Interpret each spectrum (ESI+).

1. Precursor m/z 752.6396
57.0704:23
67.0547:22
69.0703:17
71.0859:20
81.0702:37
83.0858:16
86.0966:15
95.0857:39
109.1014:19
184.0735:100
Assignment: Fragments with one fitting formula: 109.1014 C8H13+, 95.0857 C7H11+, 86.0966 C5H12N+, 83.0858 C6H11+, 81.0702 C6H9+, 71.0859 C5H11+, 69.0703 C5H9+, 67.0547 C5H7+, 57.0704 C4H9+. Retention time: 403 s.

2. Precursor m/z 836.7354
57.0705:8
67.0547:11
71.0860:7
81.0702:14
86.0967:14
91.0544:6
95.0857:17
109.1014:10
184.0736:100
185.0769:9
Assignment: Fragments with one fitting formula: 109.1014 C8H13+, 95.0857 C7H11+, 91.0544 C7H7+, 86.0967 C5H12N+, 81.0702 C6H9+, 71.0860 C5H11+, 67.0547 C5H7+. Retention time: 405 s.

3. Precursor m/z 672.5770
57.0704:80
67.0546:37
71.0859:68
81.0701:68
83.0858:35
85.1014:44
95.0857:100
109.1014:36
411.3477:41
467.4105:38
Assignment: Tentative composition C39H78NO7+. Retention time: 414 s.
Fragment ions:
  m/z 467.4105 C29H55O4+
  m/z 411.3477 C25H47O4+
  m/z 109.1014 C8H13+
  m/z 95.0857 C7H11+
  m/z 85.1014 C6H13+
  m/z 83.0858 C6H11+
  m/z 81.0701 C6H9+
  m/z 71.0859 C5H11+
  m/z 67.0546 C5H7+
  m/z 57.0704 C4H9+

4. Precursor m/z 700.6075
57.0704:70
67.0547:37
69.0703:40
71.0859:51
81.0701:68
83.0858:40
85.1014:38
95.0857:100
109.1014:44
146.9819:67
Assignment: Tentative composition C41H82NO7+. This scan alone may not settle the call. Confidence 0.66. Retention time: 414 s.
Fragment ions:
  m/z 109.1014 C8H13+
  m/z 95.0857 C7H11+
  m/z 85.1014 C6H13+
  m/z 83.0858 C6H11+
  m/z 81.0701 C6H9+
  m/z 71.0859 C5H11+
  m/z 69.0703 C5H9+
  m/z 67.0547 C5H7+
  m/z 57.0704 C4H9+

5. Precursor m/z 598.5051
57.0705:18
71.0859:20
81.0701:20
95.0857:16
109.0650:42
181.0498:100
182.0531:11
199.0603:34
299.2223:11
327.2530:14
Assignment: Tentative composition C35H68NO6+. Confidence 0.59. Retention time: 405 s.
Fragment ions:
  m/z 327.2530 C19H35O4+
  m/z 299.2223 C17H31O4+
  m/z 199.0603 C9H11O5+
  m/z 181.0498 C9H9O4+
  m/z 109.0650 C7H9O+
  m/z 95.0857 C7H11+
  m/z 81.0701 C6H9+
  m/z 71.0859 C5H11+
  m/z 57.0705 C4H9+

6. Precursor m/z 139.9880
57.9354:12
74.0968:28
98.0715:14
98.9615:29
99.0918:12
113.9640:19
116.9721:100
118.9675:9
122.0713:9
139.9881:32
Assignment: Reads as inorganic or metal-containing ion. Confidence 0.80. Retention time: 400 s.

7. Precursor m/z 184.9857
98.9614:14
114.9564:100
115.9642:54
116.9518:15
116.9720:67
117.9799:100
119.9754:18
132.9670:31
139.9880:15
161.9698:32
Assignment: Reads as inorganic or metal-containing ion. Confidence 0.80. Retention time: 410 s.

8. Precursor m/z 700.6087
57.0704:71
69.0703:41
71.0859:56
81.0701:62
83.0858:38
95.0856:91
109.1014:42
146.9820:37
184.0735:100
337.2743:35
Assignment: Fragments with one fitting formula: 109.1014 C8H13+, 95.0856 C7H11+, 83.0858 C6H11+, 81.0701 C6H9+, 71.0859 C5H11+, 69.0703 C5H9+, 57.0704 C4H9+. Retention time: 403 s.

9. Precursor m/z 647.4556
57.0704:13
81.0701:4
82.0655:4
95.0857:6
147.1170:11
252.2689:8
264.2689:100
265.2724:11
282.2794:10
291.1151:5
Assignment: Fragments with one fitting formula: 147.1170 C11H15+, 95.0857 C7H11+, 57.0704 C4H9+. Retention time: 408 s.

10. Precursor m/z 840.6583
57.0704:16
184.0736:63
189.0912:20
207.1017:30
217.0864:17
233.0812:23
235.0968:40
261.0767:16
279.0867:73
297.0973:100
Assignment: Fragments with one fitting formula: 57.0704 C4H9+. Retention time: 412 s.

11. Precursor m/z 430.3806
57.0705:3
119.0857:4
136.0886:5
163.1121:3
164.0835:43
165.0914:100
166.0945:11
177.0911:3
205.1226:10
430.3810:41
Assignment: Fragments with one fitting formula: 165.0914 C10H13O2+. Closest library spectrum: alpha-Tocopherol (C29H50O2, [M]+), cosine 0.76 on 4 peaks; too weak to name it. Retention time: 418 s.

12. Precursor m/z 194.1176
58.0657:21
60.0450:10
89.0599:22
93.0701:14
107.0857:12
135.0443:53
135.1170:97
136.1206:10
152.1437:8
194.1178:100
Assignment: Tentative composition C11H16NO2+. Confidence 0.80. Retention time: 417 s.
Fragment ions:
  m/z 194.1178 C11H16NO2+ precursor
  m/z 135.1170 C10H15+
  m/z 135.0443 C8H7O2+
  m/z 107.0857 C8H11+
  m/z 93.0701 C7H9+
  m/z 60.0450 C2H6NO+
  m/z 58.0657 C3H8N+
Possible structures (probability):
  (3-carboxyphenyl)methyl-trimethylazanium, C[N+](C)(C)Cc1cccc(C(=O)O)c1 as [M]+ 30%
  (4-carboxyphenyl)methyl-trimethylazanium, C[N+](C)(C)Cc1ccc(C(=O)O)cc1 as [M]+ 17%
  1,3-Benzodioxolylbutanamine, CCC(N)Cc1ccc2c(c1)OCO2 as [M+H]+ 7%
  other 46%

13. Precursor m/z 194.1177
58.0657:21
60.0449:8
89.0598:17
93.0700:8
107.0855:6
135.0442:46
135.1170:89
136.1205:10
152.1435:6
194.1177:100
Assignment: Tentative composition C11H16NO2+. Confidence 0.80. Retention time: 406 s.
Fragment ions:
  m/z 194.1177 C11H16NO2+ precursor
  m/z 135.1170 C10H15+
  m/z 135.0442 C8H7O2+
  m/z 107.0855 C8H11+
  m/z 93.0700 C7H9+
  m/z 60.0449 C2H6NO+
  m/z 58.0657 C3H8N+
Possible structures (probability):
  (3-carboxyphenyl)methyl-trimethylazanium, C[N+](C)(C)Cc1cccc(C(=O)O)c1 as [M]+ 30%
  (4-carboxyphenyl)methyl-trimethylazanium, C[N+](C)(C)Cc1ccc(C(=O)O)cc1 as [M]+ 17%
  1,3-Benzodioxolylbutanamine, CCC(N)Cc1ccc2c(c1)OCO2 as [M+H]+ 7%
  other 46%

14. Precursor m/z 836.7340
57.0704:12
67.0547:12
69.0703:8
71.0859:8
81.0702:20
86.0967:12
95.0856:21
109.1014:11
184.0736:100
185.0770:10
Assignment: Fragments with one fitting formula: 109.1014 C8H13+, 95.0856 C7H11+, 86.0967 C5H12N+, 81.0702 C6H9+, 71.0859 C5H11+, 69.0703 C5H9+, 67.0547 C5H7+, 57.0704 C4H9+. Retention time: 416 s.

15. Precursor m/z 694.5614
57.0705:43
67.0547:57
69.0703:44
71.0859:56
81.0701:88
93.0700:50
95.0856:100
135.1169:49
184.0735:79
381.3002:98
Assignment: Candidate ion formulas, none certain: C41H76NO7+ 0.54. If right, neutral C41H75NO7, [M+H]+. Assuming C41H76NO7+: assigned ions: 381.3002 C23H41O4+, 135.1169 C10H15+, 95.0856 C7H11+, 93.0700 C7H9+, 81.0701 C6H9+, 71.0859 C5H11+, 69.0703 C5H9+, 67.0547 C5H7+, 57.0705 C4H9+. Retention time: 409 s.

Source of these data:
Mass spectrometer: Q Exactive
Run type: blank
Method: C18 positive mode DDA Q Exactive
Project: Maternal Infant Mouse Antibiotics
Repository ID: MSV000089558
